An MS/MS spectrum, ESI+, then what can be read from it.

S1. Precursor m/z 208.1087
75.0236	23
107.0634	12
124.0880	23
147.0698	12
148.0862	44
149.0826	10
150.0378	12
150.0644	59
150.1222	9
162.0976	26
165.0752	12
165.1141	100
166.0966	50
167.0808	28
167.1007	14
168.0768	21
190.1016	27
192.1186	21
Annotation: Likely formula C10H13N3O2 ([M+H]+, ion C10H14N3O2+). It comes off at 9.0 min.

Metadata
Sample origin: Homo sapiens
Instrument: impact
Material: feces
Time: day 2
Extract: ethanol-water (9:1)
Clinical group: healthy
Method: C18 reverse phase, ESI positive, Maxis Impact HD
Title: Malawi Legume Study
Keywords: Stool, metabolomics
Accession: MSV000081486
